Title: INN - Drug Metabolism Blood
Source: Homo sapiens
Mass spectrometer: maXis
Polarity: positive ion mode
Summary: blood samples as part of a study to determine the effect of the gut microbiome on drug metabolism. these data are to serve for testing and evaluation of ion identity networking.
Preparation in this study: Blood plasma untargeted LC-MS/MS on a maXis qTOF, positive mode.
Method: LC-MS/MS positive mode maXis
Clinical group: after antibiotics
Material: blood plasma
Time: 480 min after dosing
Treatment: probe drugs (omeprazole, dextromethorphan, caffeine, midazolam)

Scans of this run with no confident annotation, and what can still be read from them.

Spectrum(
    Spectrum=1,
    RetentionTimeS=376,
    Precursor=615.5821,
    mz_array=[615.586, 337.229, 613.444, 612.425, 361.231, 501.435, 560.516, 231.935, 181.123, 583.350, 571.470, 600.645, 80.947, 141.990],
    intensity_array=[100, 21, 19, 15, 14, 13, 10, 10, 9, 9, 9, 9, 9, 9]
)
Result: Best ion formula, uncertain: C38H76N2NaO2+. Another ion of the same compound would help confirm this.

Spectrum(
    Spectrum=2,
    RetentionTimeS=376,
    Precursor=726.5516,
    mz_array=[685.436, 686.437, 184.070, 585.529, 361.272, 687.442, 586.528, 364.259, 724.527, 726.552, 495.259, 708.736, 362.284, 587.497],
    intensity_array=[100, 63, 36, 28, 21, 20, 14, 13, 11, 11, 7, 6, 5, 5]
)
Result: Best ion formula, uncertain: C41H77NO7P+. This scan alone may not settle the call. Some main peaks are unassigned, so the spectrum may be mixed.

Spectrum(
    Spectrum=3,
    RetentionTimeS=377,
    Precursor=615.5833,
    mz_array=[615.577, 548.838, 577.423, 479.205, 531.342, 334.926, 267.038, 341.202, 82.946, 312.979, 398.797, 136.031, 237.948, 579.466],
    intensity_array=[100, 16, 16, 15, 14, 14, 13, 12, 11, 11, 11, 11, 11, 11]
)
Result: Best ion formula, uncertain: C38H76N2NaO2+. Another ion of the same compound would help confirm this. Some main peaks are unassigned, so the spectrum may be mixed.

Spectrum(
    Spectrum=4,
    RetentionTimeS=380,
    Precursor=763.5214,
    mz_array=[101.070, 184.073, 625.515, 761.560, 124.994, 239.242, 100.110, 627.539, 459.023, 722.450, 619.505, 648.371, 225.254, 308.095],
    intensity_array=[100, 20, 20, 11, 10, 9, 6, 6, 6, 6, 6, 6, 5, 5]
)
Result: Best ion formula, uncertain: C42H77NaO8P+. Another ion of the same compound would help confirm this. Some main peaks are unassigned, so the spectrum may be mixed.

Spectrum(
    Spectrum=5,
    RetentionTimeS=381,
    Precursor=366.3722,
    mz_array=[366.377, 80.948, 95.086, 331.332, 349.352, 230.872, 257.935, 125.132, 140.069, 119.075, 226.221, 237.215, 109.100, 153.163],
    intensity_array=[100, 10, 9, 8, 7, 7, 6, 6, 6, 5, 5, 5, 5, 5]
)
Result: Mass differences fit H2O + NH3 to 331.332. By mass alone: 153.163 C11H21+, 125.132 C9H17+, 95.086 C7H11+.

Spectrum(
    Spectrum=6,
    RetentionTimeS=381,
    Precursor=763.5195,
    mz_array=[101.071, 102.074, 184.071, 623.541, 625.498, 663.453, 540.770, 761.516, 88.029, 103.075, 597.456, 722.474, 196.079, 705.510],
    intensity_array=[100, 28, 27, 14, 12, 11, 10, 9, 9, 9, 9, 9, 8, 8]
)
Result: Best ion formula, uncertain: C42H77NaO8P+. Another ion of the same compound would help confirm this. Some main peaks are unassigned, so the spectrum may be mixed.

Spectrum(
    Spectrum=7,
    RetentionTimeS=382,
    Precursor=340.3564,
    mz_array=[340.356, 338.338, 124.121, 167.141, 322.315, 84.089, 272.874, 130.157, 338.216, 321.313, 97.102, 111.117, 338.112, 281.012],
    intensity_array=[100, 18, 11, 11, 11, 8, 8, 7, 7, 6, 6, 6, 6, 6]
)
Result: Best ion formula, uncertain: C22H46NO+. This scan alone may not settle the call.

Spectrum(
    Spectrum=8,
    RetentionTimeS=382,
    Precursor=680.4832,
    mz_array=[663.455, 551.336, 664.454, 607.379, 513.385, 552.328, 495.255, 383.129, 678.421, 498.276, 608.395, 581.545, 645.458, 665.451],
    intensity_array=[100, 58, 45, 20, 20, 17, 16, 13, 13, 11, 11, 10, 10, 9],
    annotation=["C42H64O4P+ (loss of NH3)", "", "C41H63NO4P+ (loss of CH4)", "", "", "C33H47NO4P+", "", "", "", "C29H41NO4P+", "", "", "", ""]
)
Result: Best ion formula, uncertain: C42H67NO4P+. This scan alone may not settle the call. Estimated probability 0.76.

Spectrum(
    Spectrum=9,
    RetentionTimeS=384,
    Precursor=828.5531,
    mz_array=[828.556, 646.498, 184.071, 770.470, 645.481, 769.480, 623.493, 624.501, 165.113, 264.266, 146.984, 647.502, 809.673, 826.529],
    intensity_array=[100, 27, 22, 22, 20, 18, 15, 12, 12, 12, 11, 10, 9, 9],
    annotation=["C46H80NNaO8P+ (precursor)", "", "", "C42H70NNaO8P+ (loss of C4H10)", "", "C43H71NaO8P+ (loss of C3H9N)", "", "", "C7H17O4+", "", "C4H4O4P+", "", "", ""]
)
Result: Composition C46H80NNaO8P+; not identified further. Class: Glycerophospholipids. This scan alone may not settle the call. Estimated probability 0.93.

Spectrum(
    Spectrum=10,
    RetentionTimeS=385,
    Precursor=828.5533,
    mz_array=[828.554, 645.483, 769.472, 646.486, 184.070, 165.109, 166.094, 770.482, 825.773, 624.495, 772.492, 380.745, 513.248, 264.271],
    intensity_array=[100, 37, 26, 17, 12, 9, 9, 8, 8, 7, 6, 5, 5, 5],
    annotation=["C46H80NNaO8P+ (precursor)", "", "C43H71NaO8P+ (loss of C3H9N)", "", "", "", "", "", "", "", "C42H72NNaO8P+ (loss of C4H8)", "", "", "C18H34N+"]
)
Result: A weak lead: PC 38:6, C46H80NO8P, [M+Na]+. Estimated probability 0.56.

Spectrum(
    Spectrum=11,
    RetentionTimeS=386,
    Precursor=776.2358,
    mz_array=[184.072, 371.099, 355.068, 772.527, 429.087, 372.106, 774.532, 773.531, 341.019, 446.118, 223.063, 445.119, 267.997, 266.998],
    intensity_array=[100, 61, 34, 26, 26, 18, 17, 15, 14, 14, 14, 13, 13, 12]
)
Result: Reads as siloxane background ion. This scan alone may not settle the call. Estimated probability 0.93.

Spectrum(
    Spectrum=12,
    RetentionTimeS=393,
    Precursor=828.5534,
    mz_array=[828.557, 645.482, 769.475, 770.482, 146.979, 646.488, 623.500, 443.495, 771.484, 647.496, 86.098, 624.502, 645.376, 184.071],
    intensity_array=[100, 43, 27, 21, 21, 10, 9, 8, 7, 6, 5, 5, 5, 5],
    annotation=["C46H80NNaO8P+ (precursor)", "", "C43H71NaO8P+ (loss of C3H9N)", "", "", "", "", "", "", "", "C5H12N+", "", "", ""]
)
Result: Composition C46H80NNaO8P+; not identified further. Class: Glycerophospholipids. Estimated probability 0.98.

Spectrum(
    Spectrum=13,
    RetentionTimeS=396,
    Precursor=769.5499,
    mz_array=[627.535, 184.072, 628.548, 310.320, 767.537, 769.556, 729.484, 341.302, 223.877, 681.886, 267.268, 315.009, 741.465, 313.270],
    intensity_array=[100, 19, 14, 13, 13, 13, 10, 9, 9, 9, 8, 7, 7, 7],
    annotation=["", "C5H15NO4P+", "", "", "", "C42H78N2O8P+ (precursor)", "", "C21H41O3+", "", "", "C18H35O+", "", "", "C19H37O3+"]
)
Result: Best ion formula, uncertain: C42H78N2O8P+. Estimated probability 0.58.

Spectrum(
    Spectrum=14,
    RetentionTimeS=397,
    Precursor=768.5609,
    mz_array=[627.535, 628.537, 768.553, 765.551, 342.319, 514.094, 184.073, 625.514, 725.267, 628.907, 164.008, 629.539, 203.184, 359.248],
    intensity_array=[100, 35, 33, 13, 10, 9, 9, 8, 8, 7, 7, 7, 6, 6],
    annotation=["C41H71O4+", "", "C43H79NO8P+ (precursor)", "", "C24H40N+", "", "", "", "", "", "C4H7NO4P+", "", "", ""]
)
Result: Best ion formula, uncertain: C43H79NO8P+. Class: Glycerophospholipids. Estimated probability 0.78.

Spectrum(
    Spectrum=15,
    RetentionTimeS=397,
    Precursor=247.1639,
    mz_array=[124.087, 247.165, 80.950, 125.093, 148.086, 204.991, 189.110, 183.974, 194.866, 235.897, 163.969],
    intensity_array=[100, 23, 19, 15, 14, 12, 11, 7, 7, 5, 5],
    annotation=["C6H10N3+", "C12H19N6+ (precursor)", "", "", "C8H10N3+ (loss of C4H9N3)", "", "", "", "", "", ""]
)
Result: Best ion formula, uncertain: C12H19N6+. This scan alone may not settle the call. Estimated probability 0.88.

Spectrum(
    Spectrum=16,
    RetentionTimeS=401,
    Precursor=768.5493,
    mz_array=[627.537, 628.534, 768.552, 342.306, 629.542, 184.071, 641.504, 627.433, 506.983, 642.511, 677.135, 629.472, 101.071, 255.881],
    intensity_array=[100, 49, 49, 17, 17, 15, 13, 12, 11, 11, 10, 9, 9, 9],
    annotation=["C41H71O4+", "", "C43H79NO8P+ (precursor)", "", "", "C5H15NO4P+", "", "C35H64O7P+", "", "", "", "", "", ""]
)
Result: Best ion formula, uncertain: C43H79NO8P+. Class: Glycerophospholipids. Estimated probability 0.83.

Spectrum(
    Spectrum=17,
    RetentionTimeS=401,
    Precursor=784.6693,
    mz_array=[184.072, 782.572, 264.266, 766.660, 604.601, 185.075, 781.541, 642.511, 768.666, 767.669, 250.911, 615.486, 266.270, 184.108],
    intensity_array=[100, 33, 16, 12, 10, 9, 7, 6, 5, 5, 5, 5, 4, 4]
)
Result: Mass differences fit H2O to 766.660, C6H12O6 to 604.601.

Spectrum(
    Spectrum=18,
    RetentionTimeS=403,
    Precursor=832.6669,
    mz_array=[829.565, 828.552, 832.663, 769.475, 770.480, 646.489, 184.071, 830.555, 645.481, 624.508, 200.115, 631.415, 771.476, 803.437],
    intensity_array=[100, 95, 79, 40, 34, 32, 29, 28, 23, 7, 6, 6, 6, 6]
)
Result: Best ion formula, uncertain: C48H91NNaO8+. Another ion of the same compound would help confirm this. Some main peaks are unassigned, so the spectrum may be mixed.

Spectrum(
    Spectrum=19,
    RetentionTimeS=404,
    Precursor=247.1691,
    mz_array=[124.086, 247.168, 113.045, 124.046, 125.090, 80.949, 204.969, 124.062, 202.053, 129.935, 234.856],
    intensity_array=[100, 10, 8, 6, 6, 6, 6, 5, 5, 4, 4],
    annotation=["C6H10N3+", "C12H19N6+ (precursor)", "", "", "", "", "", "", "", "", ""]
)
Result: Best ion formula, uncertain: C12H19N6+. This scan alone may not settle the call. Estimated probability 0.89.

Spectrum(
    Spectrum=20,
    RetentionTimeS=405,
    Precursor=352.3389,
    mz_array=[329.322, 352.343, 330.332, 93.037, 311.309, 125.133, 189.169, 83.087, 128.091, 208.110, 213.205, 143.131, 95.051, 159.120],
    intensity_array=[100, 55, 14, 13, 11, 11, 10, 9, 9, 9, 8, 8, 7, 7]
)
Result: By mass alone: 125.133 C9H17+, 83.087 C6H11+.

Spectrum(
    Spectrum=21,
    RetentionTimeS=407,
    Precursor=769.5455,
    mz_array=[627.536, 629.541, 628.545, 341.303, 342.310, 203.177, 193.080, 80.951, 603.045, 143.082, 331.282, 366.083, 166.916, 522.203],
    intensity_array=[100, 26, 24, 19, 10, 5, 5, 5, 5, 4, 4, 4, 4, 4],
    annotation=["", "", "", "", "", "", "C6H13N2O5+", "", "", "C6H11N2O2+", "C19H39O4+", "", "", ""]
)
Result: Best ion formula, uncertain: C42H78N2O8P+. Estimated probability 0.58.

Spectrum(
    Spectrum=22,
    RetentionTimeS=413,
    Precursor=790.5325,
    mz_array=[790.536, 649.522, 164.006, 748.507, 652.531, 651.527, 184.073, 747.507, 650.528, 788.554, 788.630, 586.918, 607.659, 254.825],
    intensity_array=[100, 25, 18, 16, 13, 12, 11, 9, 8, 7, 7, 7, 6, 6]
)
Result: Best ion formula, uncertain: C45H77NO8P+. This scan alone may not settle the call.

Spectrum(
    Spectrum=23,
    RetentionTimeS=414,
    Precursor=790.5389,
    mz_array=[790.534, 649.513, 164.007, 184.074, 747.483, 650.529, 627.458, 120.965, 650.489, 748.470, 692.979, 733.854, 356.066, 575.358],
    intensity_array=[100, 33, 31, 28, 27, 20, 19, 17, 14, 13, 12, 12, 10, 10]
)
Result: Best ion formula, uncertain: C45H77NO8P+. This scan alone may not settle the call.

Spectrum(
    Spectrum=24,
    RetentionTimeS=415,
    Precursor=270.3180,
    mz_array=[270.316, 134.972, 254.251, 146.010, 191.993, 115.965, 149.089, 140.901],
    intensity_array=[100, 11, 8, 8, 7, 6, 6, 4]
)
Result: Best ion formula, uncertain: C18H40N+. This scan alone may not settle the call.

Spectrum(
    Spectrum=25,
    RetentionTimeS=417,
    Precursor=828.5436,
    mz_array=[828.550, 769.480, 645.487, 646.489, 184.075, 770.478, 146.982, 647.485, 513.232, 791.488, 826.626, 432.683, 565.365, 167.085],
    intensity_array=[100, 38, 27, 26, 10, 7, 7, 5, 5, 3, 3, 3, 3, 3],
    annotation=["C46H80NNaO8P+ (precursor)", "C43H71NaO8P+ (loss of C3H9N)", "", "", "C12H10NO+", "C42H70NNaO8P+ (loss of C4H10)", "", "", "", "", "", "", "", ""]
)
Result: Best ion formula, uncertain: C46H80NNaO8P+. This scan alone may not settle the call. Estimated probability 0.66.

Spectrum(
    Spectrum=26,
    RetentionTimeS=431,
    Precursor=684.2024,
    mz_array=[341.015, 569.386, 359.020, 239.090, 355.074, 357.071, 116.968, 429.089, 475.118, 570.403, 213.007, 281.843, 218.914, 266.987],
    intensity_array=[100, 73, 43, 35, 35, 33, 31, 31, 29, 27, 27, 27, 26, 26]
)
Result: Reads as siloxane background ion. This scan alone may not settle the call. Estimated probability 0.93.

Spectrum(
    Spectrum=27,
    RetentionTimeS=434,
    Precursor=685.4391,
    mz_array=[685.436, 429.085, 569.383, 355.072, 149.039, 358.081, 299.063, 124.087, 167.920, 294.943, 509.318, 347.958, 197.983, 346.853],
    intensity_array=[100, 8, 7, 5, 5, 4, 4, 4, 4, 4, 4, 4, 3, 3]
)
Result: Reads as siloxane background ion. This scan alone may not settle the call. Estimated probability 0.92.

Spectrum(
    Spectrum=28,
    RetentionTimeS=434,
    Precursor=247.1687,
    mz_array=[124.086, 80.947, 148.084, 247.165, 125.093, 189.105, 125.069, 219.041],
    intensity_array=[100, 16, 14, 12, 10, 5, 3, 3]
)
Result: Best ion formula, uncertain: C16H23O2+. Estimated probability 0.54.

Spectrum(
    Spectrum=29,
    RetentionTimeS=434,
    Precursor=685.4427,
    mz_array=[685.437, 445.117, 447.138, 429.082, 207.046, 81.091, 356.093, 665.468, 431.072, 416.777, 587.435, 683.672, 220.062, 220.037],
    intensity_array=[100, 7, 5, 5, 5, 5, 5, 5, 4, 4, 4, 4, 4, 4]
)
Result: Reads as siloxane background ion. This scan alone may not settle the call. Estimated probability 0.86.
